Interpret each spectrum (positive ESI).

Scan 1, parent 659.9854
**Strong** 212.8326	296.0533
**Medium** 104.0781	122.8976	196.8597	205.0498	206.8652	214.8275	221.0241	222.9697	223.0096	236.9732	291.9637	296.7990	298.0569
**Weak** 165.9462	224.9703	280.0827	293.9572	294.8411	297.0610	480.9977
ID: Likely inorganic or metal-containing ion. This scan alone may not settle the call. RT = 14 s

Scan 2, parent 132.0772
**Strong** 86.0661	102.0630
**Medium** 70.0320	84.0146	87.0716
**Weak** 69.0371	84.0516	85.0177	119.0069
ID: The ion is C4H10N3O2+. This scan alone may not settle the call. Some main peaks are unassigned, so the spectrum may be mixed. RT = 22 s

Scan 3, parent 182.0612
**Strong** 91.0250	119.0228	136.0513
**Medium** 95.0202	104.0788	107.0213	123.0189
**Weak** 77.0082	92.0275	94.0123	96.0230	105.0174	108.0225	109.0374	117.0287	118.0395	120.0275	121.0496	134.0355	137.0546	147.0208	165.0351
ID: Unassigned. RT = 24 s

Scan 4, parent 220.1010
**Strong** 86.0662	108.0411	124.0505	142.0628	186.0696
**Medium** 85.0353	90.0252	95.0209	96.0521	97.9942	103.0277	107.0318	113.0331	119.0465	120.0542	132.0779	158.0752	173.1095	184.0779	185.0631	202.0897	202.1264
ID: Mass differences fit H2O to 202.0897, H2O + NH3 to 185.0631. RT = 35 s

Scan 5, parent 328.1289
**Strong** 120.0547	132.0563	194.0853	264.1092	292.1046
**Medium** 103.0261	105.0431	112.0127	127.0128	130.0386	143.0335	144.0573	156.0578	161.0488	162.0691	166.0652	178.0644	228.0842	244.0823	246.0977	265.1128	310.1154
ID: By mass alone: 120.0547 C6H6N3+. RT = 36 s

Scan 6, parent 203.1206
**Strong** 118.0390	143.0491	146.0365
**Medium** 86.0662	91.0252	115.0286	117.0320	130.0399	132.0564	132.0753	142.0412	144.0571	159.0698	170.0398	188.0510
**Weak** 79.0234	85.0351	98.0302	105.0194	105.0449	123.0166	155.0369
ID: Not annotated. RT = 43 s

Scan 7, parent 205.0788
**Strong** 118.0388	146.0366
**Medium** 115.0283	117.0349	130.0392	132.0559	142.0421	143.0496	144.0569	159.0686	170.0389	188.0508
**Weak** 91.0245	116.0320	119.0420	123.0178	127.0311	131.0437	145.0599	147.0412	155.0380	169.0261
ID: Mass differences fit NH3 to 188.0508. RT = 48 s

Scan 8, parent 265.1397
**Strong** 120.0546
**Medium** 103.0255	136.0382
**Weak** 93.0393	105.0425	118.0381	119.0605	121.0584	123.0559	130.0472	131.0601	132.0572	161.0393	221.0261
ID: No annotation. RT = 91 s

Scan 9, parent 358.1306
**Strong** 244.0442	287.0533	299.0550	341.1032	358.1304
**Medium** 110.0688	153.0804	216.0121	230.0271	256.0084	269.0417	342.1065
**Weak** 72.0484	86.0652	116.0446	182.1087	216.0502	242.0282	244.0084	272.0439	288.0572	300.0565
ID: Mass differences fit NH3 to 341.1032, C3H9N to 299.0550. RT = 131 s

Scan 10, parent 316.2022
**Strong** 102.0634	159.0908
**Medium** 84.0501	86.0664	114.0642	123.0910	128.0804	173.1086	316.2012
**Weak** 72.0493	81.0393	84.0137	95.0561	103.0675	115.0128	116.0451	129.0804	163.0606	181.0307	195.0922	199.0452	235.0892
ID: By mass alone: 159.0908 C10H11N2+, 123.0910 C7H11N2+. RT = 142 s

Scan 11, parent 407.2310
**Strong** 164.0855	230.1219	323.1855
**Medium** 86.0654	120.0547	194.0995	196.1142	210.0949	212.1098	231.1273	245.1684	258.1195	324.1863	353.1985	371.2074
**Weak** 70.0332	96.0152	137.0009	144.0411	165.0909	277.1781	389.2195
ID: Mass differences fit 2 H2O to 371.2074, 3 H2O to 353.1985. RT = 144 s

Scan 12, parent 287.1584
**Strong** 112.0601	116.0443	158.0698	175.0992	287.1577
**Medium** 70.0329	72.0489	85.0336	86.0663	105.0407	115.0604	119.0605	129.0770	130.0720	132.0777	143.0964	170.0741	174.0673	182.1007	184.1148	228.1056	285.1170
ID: By mass alone: 119.0605 C7H7N2+. RT = 149 s

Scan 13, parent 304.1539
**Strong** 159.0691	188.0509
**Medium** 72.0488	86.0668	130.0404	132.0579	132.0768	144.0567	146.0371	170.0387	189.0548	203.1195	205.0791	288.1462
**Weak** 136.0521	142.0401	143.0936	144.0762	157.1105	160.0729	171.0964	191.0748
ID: By mass alone: 144.0762 C5H10N3O2+. RT = 151 s

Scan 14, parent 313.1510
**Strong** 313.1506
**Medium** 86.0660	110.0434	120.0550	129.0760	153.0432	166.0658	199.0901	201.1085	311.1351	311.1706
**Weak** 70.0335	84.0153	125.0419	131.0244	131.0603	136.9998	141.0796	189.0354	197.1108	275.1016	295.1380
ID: By mass alone: 131.0603 C8H7N2+, 120.0550 C6H6N3+. RT = 153 s

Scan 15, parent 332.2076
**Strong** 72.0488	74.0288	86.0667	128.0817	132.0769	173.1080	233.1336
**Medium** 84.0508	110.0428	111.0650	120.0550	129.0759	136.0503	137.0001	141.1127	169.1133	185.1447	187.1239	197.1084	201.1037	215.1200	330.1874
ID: By mass alone: 141.1127 C6H13N4+, 128.0817 C5H10N3O+, 120.0550 C6H6N3+. RT = 154 s

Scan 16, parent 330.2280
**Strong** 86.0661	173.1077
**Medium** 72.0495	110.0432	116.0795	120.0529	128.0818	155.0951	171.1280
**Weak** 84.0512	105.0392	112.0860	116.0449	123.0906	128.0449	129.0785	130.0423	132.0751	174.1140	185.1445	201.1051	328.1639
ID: Tentative composition C17H32NO5+. This scan alone may not settle the call. Some main peaks are unassigned, so the spectrum may be mixed. RT = 162 s

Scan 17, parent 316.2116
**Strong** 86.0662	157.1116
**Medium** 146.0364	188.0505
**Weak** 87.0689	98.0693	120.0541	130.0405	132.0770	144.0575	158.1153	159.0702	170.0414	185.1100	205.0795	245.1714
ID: Tentative composition C16H30NO5+. This scan alone may not settle the call. Some main peaks are unassigned, so the spectrum may be mixed. RT = 164 s

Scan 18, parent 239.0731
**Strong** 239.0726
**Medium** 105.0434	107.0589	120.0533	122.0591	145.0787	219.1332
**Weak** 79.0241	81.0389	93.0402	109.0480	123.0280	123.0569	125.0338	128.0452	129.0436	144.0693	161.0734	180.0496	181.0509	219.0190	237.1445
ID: By mass alone: 125.0338 C5H5N2O2+. RT = 171 s

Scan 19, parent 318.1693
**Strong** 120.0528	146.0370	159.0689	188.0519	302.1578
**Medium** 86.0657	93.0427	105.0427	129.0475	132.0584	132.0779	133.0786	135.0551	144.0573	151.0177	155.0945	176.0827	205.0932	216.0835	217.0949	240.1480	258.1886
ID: Tentative composition C18H24NO4+. This scan alone may not settle the call. RT = 172 s

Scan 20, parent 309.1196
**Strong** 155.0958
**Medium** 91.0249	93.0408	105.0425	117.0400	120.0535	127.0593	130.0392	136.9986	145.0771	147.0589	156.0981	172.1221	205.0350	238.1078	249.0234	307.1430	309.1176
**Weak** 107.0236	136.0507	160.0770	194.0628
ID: By mass alone: 130.0392 C7H4N3+. RT = 177 s

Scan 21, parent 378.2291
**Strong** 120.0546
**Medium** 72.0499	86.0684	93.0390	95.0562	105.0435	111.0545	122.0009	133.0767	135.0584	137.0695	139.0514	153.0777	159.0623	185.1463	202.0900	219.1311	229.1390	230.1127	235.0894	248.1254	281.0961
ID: By mass alone: 111.0545 C5H7N2O+. RT = 185 s

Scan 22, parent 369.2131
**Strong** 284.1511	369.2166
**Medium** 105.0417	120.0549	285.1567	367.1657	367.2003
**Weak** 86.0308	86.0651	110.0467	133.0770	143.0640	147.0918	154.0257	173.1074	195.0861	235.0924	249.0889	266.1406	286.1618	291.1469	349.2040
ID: By mass alone: 173.1074 C11H13N2+, 147.0918 C9H11N2+, 120.0549 C6H6N3+. RT = 190 s

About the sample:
Sample origin: Ramaria stricta
Mass spectrometer: impact HD
Material: mushroom fruiting body tissue
Setting: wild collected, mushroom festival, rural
Extract: methanol
Dataset: Mount Pisgah Mushrooms 2019 Samples
